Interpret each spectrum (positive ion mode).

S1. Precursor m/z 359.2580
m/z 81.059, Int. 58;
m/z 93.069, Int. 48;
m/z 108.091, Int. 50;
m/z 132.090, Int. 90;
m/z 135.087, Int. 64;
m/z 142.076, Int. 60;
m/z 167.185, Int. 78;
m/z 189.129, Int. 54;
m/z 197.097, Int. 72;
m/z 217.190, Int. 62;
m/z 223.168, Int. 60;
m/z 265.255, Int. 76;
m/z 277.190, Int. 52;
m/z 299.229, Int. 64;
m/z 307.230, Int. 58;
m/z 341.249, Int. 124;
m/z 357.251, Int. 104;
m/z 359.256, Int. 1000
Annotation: Ion formula probably C23H35O3+. Elutes at 394 s.

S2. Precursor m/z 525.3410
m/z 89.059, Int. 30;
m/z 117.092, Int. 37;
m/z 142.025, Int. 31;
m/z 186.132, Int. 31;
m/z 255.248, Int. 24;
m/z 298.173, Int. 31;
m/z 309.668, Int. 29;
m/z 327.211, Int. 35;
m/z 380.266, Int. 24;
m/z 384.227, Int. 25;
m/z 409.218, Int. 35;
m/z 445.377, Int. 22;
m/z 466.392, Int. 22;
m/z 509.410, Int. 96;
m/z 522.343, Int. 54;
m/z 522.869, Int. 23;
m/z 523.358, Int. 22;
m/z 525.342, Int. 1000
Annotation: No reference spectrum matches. No confident formula. Fragments with one fitting formula: 117.092 C6H13O2+, 89.059 C4H9O2+. Elutes at 405 s.

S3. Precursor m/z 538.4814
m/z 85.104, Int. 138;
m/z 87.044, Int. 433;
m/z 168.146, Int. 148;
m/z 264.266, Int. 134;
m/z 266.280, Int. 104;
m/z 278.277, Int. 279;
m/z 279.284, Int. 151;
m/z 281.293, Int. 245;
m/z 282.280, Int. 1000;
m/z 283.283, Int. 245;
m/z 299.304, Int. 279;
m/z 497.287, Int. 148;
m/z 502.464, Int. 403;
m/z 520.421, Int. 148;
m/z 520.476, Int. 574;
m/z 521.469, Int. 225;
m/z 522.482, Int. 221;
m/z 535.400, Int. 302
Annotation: Ion formula probably C33H64NO4+. Elutes at 537 s.

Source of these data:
Organism or sample type: Homo sapiens
MS platform: maXis
Study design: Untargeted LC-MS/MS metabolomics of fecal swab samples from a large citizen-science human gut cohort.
Material: feces
Extract: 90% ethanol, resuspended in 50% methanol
Clinical group: unhealthy (not otherwise specified)
Project: AmericanGut3K dataset
